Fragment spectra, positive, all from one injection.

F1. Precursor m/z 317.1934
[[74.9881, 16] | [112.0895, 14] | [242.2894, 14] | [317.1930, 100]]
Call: Best ion formula, uncertain: C14H30NaO6+. Another ion of the same compound would help confirm this.

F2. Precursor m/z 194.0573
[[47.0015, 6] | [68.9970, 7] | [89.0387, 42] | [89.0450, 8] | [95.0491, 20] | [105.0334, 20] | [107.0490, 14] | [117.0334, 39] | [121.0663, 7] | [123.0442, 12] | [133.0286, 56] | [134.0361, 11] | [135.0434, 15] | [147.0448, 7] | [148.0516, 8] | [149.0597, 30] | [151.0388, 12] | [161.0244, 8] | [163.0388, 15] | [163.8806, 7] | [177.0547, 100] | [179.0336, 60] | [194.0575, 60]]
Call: Likely calcium adduct ion: CaC4H14N2O4+.

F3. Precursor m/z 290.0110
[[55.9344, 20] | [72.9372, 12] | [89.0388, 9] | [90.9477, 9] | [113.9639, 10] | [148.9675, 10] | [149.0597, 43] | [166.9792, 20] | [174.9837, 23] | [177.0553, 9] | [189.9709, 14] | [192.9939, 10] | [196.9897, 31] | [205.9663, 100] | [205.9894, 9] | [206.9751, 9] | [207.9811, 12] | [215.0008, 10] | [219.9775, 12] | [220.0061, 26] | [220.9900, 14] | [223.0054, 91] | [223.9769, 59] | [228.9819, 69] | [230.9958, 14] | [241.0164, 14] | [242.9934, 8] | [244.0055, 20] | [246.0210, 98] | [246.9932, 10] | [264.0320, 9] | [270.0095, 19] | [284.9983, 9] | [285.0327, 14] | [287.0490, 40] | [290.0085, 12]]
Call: Precursor loses CO2 to 246.0210, CH2O2 to 244.0055. Fragments with one fitting formula: 89.0388 C7H5+.

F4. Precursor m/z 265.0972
[[167.0599, 5] C11H7N2+ from *c1nccc2c1[nH]c1ccccc12 | [185.0711, 9] C11H9N2O+ loss of C5H4O | [205.0758, 4] C14H9N2+ loss of C2H4O2 | [206.0838, 64] C14H10N2+• | [207.0928, 8] | [219.0917, 17] C15H11N2+ loss of CH2O2 | [235.0874, 4] C15H11N2O+ loss of CH2O | [247.0862, 15] C16H11N2O+ loss of H2O | [265.0971, 100] C16H13N2O2+ (precursor)]
Call: [M+H]+ of C16H12N2O2, probably Perlolyrine, OCc1ccc(-c2nccc3c2[nH]c2ccccc23)o1.
Structure candidates for C16H12N2O2 [M+H]+, most likely first: Perlolyrine, OCc1ccc(-c2nccc3c2[nH]c2ccccc23)o1: 73% | none of these: 27%

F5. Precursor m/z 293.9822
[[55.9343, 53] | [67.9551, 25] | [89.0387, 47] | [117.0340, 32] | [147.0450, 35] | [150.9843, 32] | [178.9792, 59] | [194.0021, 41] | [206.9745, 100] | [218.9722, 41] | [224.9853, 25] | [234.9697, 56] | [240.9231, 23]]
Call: Reads as inorganic or metal-containing ion.

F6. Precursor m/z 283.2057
[[81.0702, 83] C6H9+ | [91.0544, 54] C7H7+ loss of C13H20O | [108.9484, 51] | [131.0851, 67] C10H11+ loss of C10H16O | [283.2055, 100] C20H27O+ (precursor)]
Call: Likely formula C20H26O ([M+H]+, ion C20H27O+).

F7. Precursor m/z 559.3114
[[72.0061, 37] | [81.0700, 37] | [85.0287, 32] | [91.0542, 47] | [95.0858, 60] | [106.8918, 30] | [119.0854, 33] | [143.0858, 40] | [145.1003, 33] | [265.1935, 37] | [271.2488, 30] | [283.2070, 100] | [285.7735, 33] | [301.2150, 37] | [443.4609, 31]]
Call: Best ion formula, uncertain: C28H47O11+.

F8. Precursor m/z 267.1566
[[79.0541, 1] C6H7+ loss of C7H17NaO4 | [80.1154, 1] | [81.0696, 2] C6H9+ loss of C7H15NaO4 | [91.0545, 2] C7H7+ loss of C6H17NaO4 | [107.0851, 1] C8H11+ loss of C5H13NaO4 | [119.0590, 1] | [119.0859, 1] C9H11+ loss of C4H13NaO4 | [249.1484, 2] | [267.1567, 100] C13H24NaO4+ (precursor)]
Call: Best ion formula, uncertain: C13H24NaO4+. This spectrum alone may not be enough to confirm it.
Structure candidates for C13H24O4 [M+Na]+, most likely first: Brassylic acid, O=C(O)CCCCCCCCCCCC(=O)O: 19% | CC(C)C(O)C1(C)CCC(C(=O)O)C(C)(C)O1: 3% | none of these: 78%

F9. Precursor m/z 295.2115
[[59.0491, 100] C3H7O+ | [82.9610, 16] | [208.1424, 17] | [243.8109, 20] | [261.0999, 22]]
Call: Best ion formula, uncertain: C14H31O6+.

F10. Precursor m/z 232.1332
[[89.9626, 6] | [175.0628, 65] C10H9NO2+• | [211.1608, 8] | [232.1333, 100] C14H18NO2+ (precursor)]
Call: Likely formula C14H17NO2 ([M+H]+, ion C14H18NO2+).

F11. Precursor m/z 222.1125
[[70.0652, 4] C4H8N+ loss of C8H8O3 | [72.0444, 13] C3H6NO+ loss of C9H10O2 | [89.0385, 27] C7H5+ loss of C5H11NO3 | [91.0542, 5] C7H7+ loss of C5H9NO3 | [117.0335, 21] C8H5O+ loss of C4H11NO2 | [134.0363, 7] | [135.0441, 13] C8H7O2+ loss of C4H9NO | [145.0286, 15] C9H5O2+ loss of C3H11NO | [149.0600, 21] C9H9O2+ loss of C3H7NO | [163.0391, 15] C9H7O3+ loss of C3H9N | [177.0547, 100] C10H9O3+ loss of C2H7N | [186.0552, 5] | [222.1126, 27] C12H16NO3+ (precursor)]
Call: Tentatively 3-(4-hydroxy-3-methoxyphenyl)-N,N-dimethylprop-2-enamide, COc1cc(C=CC(=O)N(C)C)ccc1O (C12H15NO3, [M+H]+).
Structure candidates for C12H15NO3 [M+H]+, most likely first: 3-(4-hydroxy-3-methoxyphenyl)-N,N-dimethylprop-2-enamide, COc1cc(C=CC(=O)N(C)C)ccc1O: 70% | N-ethyl-3-(4-hydroxy-3-methoxyphenyl)prop-2-enamide, CCNC(=O)C=Cc1ccc(O)c(OC)c1: 3% | none of these: 27%

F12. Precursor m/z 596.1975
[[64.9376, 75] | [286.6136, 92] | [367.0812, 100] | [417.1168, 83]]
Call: Likely formula C27H30O14 ([M+NH4]+, ion C27H34NO14+). Some main peaks are unassigned, so the spectrum may be mixed.

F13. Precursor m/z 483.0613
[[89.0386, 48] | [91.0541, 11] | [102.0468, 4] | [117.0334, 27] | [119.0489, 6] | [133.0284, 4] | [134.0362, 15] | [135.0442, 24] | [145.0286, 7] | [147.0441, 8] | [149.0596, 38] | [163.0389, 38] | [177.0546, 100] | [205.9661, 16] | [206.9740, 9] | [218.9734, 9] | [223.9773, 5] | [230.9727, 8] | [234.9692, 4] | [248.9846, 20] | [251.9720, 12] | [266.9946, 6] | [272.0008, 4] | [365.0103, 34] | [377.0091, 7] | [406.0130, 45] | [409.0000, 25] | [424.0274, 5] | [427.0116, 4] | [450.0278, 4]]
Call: Likely calcium adduct ion: CaC17H21N3O9S+.

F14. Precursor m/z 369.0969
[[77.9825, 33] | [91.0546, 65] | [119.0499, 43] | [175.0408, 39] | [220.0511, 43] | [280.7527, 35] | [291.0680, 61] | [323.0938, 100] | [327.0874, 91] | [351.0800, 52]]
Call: Best ion formula, uncertain: C20H17O7+.

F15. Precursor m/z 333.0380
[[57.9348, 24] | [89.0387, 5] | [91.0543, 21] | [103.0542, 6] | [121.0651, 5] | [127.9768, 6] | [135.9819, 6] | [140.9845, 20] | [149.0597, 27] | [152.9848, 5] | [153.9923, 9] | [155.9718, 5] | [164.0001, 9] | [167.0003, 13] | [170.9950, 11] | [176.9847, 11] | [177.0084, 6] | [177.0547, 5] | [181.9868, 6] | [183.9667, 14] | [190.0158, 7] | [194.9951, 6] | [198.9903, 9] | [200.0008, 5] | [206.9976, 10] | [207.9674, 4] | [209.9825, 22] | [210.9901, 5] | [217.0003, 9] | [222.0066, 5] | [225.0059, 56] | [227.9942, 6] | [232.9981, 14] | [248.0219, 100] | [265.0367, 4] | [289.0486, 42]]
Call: Precursor loses CO2 to 289.0486. Fragments with one fitting formula: 103.0542 C8H7+, 91.0543 C7H7+, 89.0387 C7H5+. Often a marker: 91.0543 (benzyl or tropylium); isomers are possible.

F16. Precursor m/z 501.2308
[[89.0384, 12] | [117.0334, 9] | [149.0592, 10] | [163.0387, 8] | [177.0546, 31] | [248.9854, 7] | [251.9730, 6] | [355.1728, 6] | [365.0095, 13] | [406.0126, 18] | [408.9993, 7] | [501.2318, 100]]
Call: Precursor loses C6H10O4 to 355.1728. Fragments with one fitting formula: 89.0384 C7H5+.
